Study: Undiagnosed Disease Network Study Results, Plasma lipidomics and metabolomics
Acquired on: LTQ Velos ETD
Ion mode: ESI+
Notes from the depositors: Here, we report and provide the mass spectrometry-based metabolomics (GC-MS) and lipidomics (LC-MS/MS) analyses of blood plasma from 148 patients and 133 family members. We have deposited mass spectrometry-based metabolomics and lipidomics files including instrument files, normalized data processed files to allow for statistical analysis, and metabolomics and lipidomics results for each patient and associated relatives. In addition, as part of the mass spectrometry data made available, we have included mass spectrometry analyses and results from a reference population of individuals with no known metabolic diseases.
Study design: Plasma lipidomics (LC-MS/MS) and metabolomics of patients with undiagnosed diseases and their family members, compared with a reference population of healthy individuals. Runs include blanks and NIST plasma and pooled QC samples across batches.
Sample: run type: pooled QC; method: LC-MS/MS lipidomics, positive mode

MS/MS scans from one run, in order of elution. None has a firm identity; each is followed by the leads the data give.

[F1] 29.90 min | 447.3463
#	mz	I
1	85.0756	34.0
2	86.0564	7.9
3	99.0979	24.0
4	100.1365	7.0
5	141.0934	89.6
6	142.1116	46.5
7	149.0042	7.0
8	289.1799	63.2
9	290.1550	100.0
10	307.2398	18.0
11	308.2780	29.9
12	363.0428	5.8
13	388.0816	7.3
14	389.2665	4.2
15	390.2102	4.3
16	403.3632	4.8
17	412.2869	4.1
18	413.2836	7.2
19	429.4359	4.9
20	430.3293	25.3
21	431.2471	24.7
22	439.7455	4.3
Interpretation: Ion formula probably C28H47O4+. Some main peaks are unassigned, so the spectrum may be mixed.

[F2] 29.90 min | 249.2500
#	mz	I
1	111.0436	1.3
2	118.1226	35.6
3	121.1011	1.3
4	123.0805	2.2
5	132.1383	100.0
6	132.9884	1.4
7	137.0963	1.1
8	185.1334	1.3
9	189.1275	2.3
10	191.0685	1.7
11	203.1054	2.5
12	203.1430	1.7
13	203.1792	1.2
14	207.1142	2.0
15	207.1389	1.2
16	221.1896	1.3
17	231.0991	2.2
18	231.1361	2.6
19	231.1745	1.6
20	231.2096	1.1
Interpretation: Formula: undetermined. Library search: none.

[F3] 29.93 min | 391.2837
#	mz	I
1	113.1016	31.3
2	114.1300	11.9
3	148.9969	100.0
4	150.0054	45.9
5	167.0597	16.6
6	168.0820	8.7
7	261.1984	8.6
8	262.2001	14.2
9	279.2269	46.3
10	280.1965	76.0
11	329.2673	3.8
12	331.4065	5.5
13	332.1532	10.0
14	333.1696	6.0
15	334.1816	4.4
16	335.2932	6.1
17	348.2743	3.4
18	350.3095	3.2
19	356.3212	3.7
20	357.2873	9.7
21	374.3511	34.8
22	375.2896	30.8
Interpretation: Ion formula probably C24H39O4+. Some main peaks are unassigned, so the spectrum may be mixed.

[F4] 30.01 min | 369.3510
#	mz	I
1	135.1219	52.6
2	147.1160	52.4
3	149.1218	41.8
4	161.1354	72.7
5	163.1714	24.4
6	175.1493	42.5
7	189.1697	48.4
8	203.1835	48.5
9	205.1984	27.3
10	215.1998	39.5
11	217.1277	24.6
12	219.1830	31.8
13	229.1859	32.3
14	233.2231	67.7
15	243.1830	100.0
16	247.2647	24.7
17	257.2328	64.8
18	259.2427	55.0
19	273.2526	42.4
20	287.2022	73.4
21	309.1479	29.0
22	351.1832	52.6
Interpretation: Ion formula C27H45+; adduct and structure open. A better scan would help confirm this.

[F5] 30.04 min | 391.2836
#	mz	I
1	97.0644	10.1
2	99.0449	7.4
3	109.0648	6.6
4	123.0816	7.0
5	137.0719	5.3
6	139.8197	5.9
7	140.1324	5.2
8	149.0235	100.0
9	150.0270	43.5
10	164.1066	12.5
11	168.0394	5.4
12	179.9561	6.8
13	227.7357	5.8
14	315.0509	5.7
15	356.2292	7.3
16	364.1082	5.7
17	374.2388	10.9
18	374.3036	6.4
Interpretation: C24H39O4+; most likely C24H38O4 as [M+H]+. No structure assigned. Estimated probability 0.83.
Structure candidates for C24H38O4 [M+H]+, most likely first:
- Dioctyl Phthalate, CCCCCCCCOC(=O)c1ccccc1C(=O)OCCCCCCCC 6%
- Diisooctyl phthalate, CC(C)CCCCCOC(=O)c1ccccc1C(=O)OCCCCCC(C)C 5%
- Di-n-2-propylpentylphthalate, CCCC(CCC)COC(=O)c1ccccc1C(=O)OCC(CCC)CCC 4%
- other 85%
Peak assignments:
- 149.0235 = C8H5O3+
- 109.0648 = C7H9O+
- 99.0449 = C5H7O2+
- 97.0644 = C6H9O+

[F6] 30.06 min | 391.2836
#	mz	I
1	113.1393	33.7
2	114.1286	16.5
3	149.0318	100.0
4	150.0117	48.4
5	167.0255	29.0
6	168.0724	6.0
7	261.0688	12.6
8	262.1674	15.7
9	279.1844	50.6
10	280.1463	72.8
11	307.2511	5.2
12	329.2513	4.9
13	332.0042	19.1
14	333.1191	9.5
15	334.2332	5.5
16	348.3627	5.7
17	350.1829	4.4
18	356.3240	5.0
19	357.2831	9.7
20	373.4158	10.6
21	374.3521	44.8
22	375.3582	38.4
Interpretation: Ion formula C24H39O4+; adduct and structure open. A better scan would help confirm this. Some main peaks are unassigned, so the spectrum may be mixed.

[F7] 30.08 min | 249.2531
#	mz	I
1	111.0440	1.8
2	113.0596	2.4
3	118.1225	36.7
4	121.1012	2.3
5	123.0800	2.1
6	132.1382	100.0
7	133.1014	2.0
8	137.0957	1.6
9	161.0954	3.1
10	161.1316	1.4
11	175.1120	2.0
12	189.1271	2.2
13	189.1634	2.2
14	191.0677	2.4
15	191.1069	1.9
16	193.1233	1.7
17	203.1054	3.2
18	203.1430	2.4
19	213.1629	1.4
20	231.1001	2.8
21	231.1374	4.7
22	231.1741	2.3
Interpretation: Low-mass fragments fit 132.1382 C7H18NO+, 118.1225 C6H16NO+. Formula: undetermined. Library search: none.

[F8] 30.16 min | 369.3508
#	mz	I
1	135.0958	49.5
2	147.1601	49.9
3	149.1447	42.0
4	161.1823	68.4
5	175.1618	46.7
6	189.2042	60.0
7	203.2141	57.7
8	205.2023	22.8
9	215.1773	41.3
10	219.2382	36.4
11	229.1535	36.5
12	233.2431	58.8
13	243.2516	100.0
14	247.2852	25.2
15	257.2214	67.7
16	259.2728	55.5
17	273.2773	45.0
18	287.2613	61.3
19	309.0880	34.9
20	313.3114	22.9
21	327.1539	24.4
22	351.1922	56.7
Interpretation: Ion formula probably C27H45+. A better scan would help confirm this. Some main peaks are unassigned, so the spectrum may be mixed.

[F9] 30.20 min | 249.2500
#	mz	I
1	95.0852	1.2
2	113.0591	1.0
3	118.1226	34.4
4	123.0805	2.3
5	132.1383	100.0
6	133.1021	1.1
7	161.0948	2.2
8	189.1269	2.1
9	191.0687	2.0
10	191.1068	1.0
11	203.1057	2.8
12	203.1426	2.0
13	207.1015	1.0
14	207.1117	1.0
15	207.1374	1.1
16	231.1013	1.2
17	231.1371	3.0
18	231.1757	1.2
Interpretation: Formula: undetermined. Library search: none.

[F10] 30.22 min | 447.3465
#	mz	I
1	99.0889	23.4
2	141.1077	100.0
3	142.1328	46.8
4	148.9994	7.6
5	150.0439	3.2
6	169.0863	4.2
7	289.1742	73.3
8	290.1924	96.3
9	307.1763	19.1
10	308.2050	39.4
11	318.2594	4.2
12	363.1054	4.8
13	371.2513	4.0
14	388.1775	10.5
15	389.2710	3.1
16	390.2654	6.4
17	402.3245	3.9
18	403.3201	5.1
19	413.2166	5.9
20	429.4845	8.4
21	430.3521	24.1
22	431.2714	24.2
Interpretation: Ion formula probably C28H47O4+. Some main peaks are unassigned, so the spectrum may be mixed.

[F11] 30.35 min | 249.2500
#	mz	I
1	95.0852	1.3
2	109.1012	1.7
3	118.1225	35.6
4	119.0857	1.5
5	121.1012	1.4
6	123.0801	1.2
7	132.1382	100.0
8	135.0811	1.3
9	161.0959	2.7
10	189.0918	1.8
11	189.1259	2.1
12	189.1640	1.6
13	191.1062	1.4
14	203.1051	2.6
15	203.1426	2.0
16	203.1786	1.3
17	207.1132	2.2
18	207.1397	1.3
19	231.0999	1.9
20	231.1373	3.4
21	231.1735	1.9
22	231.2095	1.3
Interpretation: Formula: undetermined. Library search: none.

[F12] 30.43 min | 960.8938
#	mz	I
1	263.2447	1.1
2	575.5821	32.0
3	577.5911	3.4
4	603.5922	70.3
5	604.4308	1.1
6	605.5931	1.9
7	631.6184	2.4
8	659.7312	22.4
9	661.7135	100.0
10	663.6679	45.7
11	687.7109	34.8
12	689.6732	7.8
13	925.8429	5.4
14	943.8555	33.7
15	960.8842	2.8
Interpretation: Ion formula probably C61H118NO6+. A better scan would help confirm this.

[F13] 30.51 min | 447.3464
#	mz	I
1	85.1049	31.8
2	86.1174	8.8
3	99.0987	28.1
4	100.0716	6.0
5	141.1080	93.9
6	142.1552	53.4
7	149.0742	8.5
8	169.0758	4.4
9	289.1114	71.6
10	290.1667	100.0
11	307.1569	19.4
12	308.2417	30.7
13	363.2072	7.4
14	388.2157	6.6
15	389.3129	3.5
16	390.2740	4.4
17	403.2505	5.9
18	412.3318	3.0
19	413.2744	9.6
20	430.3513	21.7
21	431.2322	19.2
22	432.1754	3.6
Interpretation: Ion formula probably C28H47O4+. A better scan would help confirm this. Some main peaks are unassigned, so the spectrum may be mixed.

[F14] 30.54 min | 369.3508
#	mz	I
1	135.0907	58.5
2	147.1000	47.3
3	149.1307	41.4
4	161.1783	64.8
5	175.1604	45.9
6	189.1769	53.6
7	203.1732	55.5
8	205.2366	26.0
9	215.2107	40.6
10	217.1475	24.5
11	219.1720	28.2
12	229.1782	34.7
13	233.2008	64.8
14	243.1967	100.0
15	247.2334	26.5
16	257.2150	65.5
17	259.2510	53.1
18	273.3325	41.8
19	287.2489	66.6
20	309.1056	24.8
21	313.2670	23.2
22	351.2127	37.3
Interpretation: Ion formula probably C27H45+. A better scan would help confirm this. Some main peaks are unassigned, so the spectrum may be mixed.

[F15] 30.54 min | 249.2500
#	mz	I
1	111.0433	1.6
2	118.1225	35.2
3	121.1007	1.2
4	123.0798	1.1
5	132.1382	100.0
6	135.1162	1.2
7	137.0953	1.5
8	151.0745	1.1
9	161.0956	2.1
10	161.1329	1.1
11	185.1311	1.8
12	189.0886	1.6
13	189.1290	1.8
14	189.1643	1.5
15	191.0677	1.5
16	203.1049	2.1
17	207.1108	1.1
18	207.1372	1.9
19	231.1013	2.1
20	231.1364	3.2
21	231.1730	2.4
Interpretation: Formula: undetermined. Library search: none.

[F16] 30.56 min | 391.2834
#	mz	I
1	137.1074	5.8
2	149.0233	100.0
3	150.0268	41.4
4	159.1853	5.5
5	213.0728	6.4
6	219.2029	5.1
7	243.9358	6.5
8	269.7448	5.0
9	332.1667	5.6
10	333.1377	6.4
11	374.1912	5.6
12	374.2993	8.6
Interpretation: [M+H]+ of C24H38O4; a weak lead is Dioctyl Phthalate, CCCCCCCCOC(=O)c1ccccc1C(=O)OCCCCCCCC or something close to it. Estimated probability 0.58.
Structure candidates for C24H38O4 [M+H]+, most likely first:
- Dioctyl Phthalate, CCCCCCCCOC(=O)c1ccccc1C(=O)OCCCCCCCC 7%
- Diisooctyl phthalate, CC(C)CCCCCOC(=O)c1ccccc1C(=O)OCCCCCC(C)C 6%
- Di-n-2-propylpentylphthalate, CCCC(CCC)COC(=O)c1ccccc1C(=O)OCC(CCC)CCC 6%
- other 81%
Peak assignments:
- 149.0233 = C8H5O3+

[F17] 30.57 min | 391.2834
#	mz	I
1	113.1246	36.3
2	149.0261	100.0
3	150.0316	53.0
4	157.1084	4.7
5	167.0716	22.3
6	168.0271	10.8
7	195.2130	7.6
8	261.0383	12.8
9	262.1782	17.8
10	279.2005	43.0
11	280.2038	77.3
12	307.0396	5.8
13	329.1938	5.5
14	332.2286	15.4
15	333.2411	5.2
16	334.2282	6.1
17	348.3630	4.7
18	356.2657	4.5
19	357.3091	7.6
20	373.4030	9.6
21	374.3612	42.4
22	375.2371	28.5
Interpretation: C24H39O4+; most likely C24H38O4 as [M+H]+. No structure assigned.

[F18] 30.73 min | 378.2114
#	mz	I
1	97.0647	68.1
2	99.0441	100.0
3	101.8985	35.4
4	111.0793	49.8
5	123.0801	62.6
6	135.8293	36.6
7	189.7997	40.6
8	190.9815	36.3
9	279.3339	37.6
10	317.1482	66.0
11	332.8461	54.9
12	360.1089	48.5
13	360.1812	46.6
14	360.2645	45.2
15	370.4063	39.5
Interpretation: Ion formula probably C17H32NO8+. The call may need more than this one scan.

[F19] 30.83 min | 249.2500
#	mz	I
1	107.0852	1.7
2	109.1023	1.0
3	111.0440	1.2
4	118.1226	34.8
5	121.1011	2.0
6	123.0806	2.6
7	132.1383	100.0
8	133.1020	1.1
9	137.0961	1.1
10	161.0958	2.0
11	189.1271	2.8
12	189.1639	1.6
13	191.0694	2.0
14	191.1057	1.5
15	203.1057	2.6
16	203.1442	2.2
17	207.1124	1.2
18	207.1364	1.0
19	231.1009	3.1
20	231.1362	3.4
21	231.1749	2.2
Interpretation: Formula: undetermined. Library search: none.

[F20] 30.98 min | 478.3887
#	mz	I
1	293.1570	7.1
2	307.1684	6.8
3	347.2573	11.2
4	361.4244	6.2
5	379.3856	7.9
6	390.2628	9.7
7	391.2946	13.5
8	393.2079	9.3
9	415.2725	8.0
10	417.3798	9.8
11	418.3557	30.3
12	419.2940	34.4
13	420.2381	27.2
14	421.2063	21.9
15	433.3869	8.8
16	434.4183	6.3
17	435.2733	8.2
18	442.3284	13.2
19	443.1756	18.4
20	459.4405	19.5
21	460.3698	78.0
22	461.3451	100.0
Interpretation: Ion formula probably C29H52NO4+.

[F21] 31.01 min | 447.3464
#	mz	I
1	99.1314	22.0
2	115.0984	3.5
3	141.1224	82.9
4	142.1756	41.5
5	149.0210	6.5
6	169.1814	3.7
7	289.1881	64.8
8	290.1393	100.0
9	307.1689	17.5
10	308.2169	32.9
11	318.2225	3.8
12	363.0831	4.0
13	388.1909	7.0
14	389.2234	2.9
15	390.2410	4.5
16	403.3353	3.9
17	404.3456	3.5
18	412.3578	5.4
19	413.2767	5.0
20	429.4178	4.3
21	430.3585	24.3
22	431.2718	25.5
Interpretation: Ion formula probably C28H47O4+. A better scan would help confirm this. Some main peaks are unassigned, so the spectrum may be mixed.

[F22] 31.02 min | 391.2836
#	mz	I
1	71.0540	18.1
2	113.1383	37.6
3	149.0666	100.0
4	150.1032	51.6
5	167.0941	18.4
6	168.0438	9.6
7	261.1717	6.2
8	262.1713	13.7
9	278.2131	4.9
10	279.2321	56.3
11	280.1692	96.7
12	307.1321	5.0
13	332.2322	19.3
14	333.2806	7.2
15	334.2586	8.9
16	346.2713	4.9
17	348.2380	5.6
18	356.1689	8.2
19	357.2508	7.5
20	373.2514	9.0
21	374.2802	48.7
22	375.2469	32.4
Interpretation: Ion formula C24H39O4+; adduct and structure open. A better scan would help confirm this.
